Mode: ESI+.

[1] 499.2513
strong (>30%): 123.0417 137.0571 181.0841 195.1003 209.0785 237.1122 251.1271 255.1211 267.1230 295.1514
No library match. No confident formula. Observed at 387 s.

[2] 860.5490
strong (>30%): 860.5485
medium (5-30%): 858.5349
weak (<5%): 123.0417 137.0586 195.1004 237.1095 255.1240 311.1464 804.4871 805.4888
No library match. No confident formula. Mass differences fit C4H8 to 804.4871. Observed at 416 s.

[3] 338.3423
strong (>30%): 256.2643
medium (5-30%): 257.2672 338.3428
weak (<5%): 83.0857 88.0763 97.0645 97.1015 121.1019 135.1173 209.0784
Likely N-cyclohexylhexadecanamide, CCCCCCCCCCCCCCCC(=O)NC1CCCCC1 or a close isomer (C22H43NO, [M+H]+). Class: Fatty Acyls. Observed at 403 s.
Possible structures for C22H43NO [M+H]+ (probability): N-cyclohexylhexadecanamide, CCCCCCCCCCCCCCCC(=O)NC1CCCCC1, p=0.72; something else, p=0.28
Fragment ions: 88.0763: C4H10NO+; 97.1015: C7H13+; 121.1019: C9H13+; 256.2643: C16H34NO+; 338.3428: C22H44NO+ precursor

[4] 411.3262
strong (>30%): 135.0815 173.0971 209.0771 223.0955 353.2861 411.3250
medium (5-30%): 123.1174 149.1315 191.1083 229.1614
Composition C28H43O2+; not identified further. A better scan would help confirm this. Observed at 390 s.

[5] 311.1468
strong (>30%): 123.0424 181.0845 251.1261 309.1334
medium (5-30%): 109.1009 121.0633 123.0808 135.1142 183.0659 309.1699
Best ion formula, uncertain: C14H24NaO6+. Observed at 411 s.
Fragment ions: 109.1009: C8H13+; 121.0633: C6H10NaO+; 181.0845: C8H14NaO3+; 183.0659: C9H11O4+; 251.1261: C12H20NaO4+

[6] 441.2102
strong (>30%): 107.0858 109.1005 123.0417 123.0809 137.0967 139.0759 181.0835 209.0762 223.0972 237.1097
C20H34NaO9+; most likely C20H34O9 as [M+Na]+. No structure assigned. A better scan would help confirm this. Observed at 361 s.
Fragment ions: 107.0858: C8H11+; 109.1005: C8H13+; 137.0967: C9H13O+; 139.0759: C8H11O2+; 181.0835: C8H14NaO3+; 223.0972: C12H15O4+

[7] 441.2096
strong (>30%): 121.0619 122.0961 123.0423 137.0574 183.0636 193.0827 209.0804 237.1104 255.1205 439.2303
C20H34NaO9+; most likely C20H34O9 as [M+Na]+. No structure assigned. A better scan would help confirm this. Observed at 417 s.
Fragment ions: 121.0619: C6H10NaO+; 183.0636: C7H12NaO4+; 193.0827: C9H14NaO3+; 255.1205: C11H20NaO5+

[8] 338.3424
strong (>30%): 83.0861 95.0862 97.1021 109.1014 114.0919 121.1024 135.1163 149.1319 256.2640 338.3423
C22H44NO+; most likely C22H43NO as [M+H]+. No structure assigned. Class: Fatty Acyls. Observed at 416 s.
Fragment ions: 83.0861: C6H11+; 95.0862: C7H11+; 97.1021: C7H13+; 109.1014: C8H13+; 114.0919: C6H12NO+; 121.1024: C9H13+; 135.1163: C10H15+; 149.1319: C11H17+; 256.2640: C16H34NO+; 338.3423: C22H44NO+ precursor

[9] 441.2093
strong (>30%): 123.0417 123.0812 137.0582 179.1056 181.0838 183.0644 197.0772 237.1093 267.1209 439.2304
C20H34NaO9+; most likely C20H34O9 as [M+Na]+. No structure assigned. A better scan would help confirm this. Observed at 380 s.
Fragment ions: 179.1056: C9H16NaO2+; 181.0838: C8H14NaO3+; 183.0644: C9H11O4+; 267.1209: C12H20NaO5+

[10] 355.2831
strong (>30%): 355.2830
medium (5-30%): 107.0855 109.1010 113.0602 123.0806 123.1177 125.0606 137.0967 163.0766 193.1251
C21H39O4+; most likely C21H38O4 as [M+H]+. No structure assigned. A better scan would help confirm this. Observed at 351 s.
Fragment ions: 107.0855: C8H11+; 109.1010: C8H13+; 113.0602: C6H9O2+; 123.1177: C9H15+; 125.0606: C7H9O2+; 137.0967: C9H13O+; 163.0766: C10H11O2+; 355.2830: C21H39O4+ precursor

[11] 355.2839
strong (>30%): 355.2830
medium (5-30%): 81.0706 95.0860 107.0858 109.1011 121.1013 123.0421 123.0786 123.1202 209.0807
Best ion formula, uncertain: C21H39O4+. A better scan would help confirm this. Observed at 343 s.

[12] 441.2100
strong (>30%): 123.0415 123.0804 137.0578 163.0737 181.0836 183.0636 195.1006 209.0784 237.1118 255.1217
C20H34NaO9+; most likely C20H34O9 as [M+Na]+. No structure assigned. A better scan would help confirm this. Observed at 418 s.
Fragment ions: 163.0737: C8H12NaO2+; 181.0836: C8H14NaO3+; 183.0636: C7H12NaO4+; 195.1006: C9H16NaO3+

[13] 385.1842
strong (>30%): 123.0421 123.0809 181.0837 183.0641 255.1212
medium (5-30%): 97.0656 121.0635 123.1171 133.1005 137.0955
Best ion formula, uncertain: C19H29O8+. A better scan would help confirm this. Observed at 398 s.

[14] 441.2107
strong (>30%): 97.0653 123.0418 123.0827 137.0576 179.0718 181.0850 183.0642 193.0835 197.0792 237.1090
C20H34NaO9+; most likely C20H34O9 as [M+Na]+. No structure assigned. A better scan would help confirm this. Observed at 381 s.
Fragment ions: 97.0653: C6H9O+; 179.0718: C10H11O3+; 181.0850: C8H14NaO3+; 183.0642: C7H12NaO4+; 193.0835: C9H14NaO3+; 197.0792: C8H14NaO4+

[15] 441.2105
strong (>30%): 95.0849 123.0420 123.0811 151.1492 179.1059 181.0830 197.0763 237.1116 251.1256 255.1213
C20H34NaO9+; most likely C20H34O9 as [M+Na]+. No structure assigned. A better scan would help confirm this. Observed at 376 s.
Fragment ions: 95.0849: C7H11+; 151.1492: C11H19+; 179.1059: C11H15O2+; 181.0830: C8H14NaO3+; 251.1256: C12H20NaO4+; 255.1213: C11H20NaO5+

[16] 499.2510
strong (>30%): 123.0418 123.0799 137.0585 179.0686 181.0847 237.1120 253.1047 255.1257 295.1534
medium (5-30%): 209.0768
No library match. No confident formula. Observed at 393 s.

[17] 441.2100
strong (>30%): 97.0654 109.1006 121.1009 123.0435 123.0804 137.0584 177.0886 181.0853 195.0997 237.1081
C20H34NaO9+; most likely C20H34O9 as [M+Na]+. No structure assigned. A better scan would help confirm this. Observed at 372 s.
Fragment ions: 97.0654: C6H9O+; 109.1006: C8H13+; 121.1009: C9H13+; 177.0886: C9H14NaO2+; 181.0853: C10H13O3+; 195.0997: C9H16NaO3+

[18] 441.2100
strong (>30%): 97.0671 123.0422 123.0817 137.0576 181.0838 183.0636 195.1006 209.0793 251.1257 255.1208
C20H34NaO9+; most likely C20H34O9 as [M+Na]+. No structure assigned. A better scan would help confirm this. Observed at 386 s.
Fragment ions: 181.0838: C8H14NaO3+; 183.0636: C7H12NaO4+; 195.1006: C9H16NaO3+; 251.1257: C12H20NaO4+; 255.1208: C11H20NaO5+

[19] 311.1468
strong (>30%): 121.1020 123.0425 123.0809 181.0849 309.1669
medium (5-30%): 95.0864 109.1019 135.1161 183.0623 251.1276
Best ion formula, uncertain: C14H24NaO6+. Observed at 398 s.
Fragment ions: 95.0864: C7H11+; 109.1019: C8H13+; 121.1020: C9H13+; 135.1161: C10H15+; 181.0849: C8H14NaO3+; 183.0623: C7H12NaO4+; 251.1276: C14H19O4+

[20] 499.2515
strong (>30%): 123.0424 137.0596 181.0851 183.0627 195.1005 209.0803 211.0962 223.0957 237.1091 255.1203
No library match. Candidate ion formulas, none certain: C23H40NaO10+ (96% of fragment height). Observed at 394 s.

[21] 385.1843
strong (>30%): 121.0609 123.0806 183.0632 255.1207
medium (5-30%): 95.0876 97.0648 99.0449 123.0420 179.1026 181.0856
Best ion formula, uncertain: C19H29O8+. A better scan would help confirm this. Observed at 362 s.

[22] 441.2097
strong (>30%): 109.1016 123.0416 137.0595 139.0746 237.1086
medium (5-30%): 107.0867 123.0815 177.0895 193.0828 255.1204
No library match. No confident formula. Fragments with one fitting formula: 109.1016 C8H13+, 107.0867 C8H11+. Observed at 357 s.

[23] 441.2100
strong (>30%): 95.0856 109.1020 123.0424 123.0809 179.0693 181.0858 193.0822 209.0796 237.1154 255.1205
C20H34NaO9+; most likely C20H34O9 as [M+Na]+. No structure assigned. A better scan would help confirm this. Observed at 369 s.
Fragment ions: 95.0856: C7H11+; 109.1020: C8H13+; 179.0693: C8H12NaO3+; 181.0858: C10H13O3+; 255.1205: C11H20NaO5+

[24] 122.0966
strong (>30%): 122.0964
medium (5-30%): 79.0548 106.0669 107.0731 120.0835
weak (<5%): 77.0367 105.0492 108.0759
Composition C8H12N+; not identified further. A better scan would help confirm this. Observed at 376 s.

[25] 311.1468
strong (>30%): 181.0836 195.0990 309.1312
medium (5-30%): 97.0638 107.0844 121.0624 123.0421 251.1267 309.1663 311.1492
Best ion formula, uncertain: C14H24NaO6+. Observed at 415 s.
Fragment ions: 121.0624: C6H10NaO+; 181.0836: C8H14NaO3+; 195.0990: C9H16NaO3+; 251.1267: C12H20NaO4+; 311.1492: C14H24NaO6+ precursor

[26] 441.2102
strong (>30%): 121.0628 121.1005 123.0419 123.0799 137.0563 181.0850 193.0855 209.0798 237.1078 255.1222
C20H34NaO9+; most likely C20H34O9 as [M+Na]+. No structure assigned. A better scan would help confirm this. Observed at 385 s.
Fragment ions: 121.0628: C6H10NaO+; 121.1005: C9H13+; 181.0850: C8H14NaO3+; 193.0855: C11H13O3+

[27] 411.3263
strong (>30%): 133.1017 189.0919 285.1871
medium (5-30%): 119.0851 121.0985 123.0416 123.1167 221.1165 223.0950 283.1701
Best ion formula, uncertain: C28H43O2+. Observed at 399 s.

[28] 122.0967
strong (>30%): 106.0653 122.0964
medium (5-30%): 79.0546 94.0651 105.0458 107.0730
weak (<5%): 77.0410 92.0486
C8H12N+; most likely C8H11N as [M+H]+. No structure assigned. Observed at 369 s.
Possible structures for C8H11N [M+H]+ (probability): 2,4,6-Trimethylpyridine, Cc1cc(C)nc(C)c1, p=0.21; 3,5-Xylidine, Cc1cc(C)cc(N)c1, p=0.04; 2,3-Xylidine, Cc1cccc(N)c1C, p=0.03; 2,4-Dimethylaniline, Cc1ccc(N)c(C)c1, p=0.03; something else, p=0.69
Fragment ions: 79.0546: C6H7+; 92.0486: C6H6N+; 94.0651: C6H8N+; 106.0653: C7H8N+; 107.0730: C7H9N+•; 122.0964: C8H12N+ precursor

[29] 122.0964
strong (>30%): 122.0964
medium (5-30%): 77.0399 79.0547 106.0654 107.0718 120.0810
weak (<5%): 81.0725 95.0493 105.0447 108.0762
Best ion formula, uncertain: C8H12N+. A better scan would help confirm this. Observed at 417 s.

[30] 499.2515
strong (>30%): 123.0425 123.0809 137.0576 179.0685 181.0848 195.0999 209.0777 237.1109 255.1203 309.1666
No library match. No confident formula. Observed at 391 s.

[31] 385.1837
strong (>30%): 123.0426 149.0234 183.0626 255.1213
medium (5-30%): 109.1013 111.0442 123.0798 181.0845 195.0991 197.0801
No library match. Candidate ion formulas, none certain: C17H30NaO8+ (92% of fragment height). Fragments with one fitting formula: 109.1013 C8H13+. Observed at 406 s.

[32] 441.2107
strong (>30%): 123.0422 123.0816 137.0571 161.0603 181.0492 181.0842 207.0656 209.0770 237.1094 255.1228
C20H34NaO9+; most likely C20H34O9 as [M+Na]+. No structure assigned. A better scan would help confirm this. Observed at 383 s.
Fragment ions: 161.0603: C10H9O2+; 181.0492: C9H9O4+; 181.0842: C8H14NaO3+; 207.0656: C11H11O4+; 255.1228: C13H19O5+

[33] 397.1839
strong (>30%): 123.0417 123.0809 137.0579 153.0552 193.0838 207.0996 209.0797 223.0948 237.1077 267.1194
C18H30NaO8+; most likely C18H30O8 as [M+Na]+. No structure assigned. A better scan would help confirm this. Observed at 402 s.
Fragment ions: 153.0552: C8H9O3+; 193.0838: C9H14NaO3+; 207.0996: C10H16NaO3+; 223.0948: C10H16NaO4+; 267.1194: C12H20NaO5+

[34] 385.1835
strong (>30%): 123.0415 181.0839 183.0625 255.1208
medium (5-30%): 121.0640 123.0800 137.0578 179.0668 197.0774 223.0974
Best ion formula, uncertain: C17H30NaO8+. Observed at 404 s.
Fragment ions: 121.0640: C8H9O+; 181.0839: C8H14NaO3+; 183.0625: C7H12NaO4+; 255.1208: C11H20NaO5+

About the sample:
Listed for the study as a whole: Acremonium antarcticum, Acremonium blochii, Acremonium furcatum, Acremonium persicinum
Acquired on: impact HD
Preparation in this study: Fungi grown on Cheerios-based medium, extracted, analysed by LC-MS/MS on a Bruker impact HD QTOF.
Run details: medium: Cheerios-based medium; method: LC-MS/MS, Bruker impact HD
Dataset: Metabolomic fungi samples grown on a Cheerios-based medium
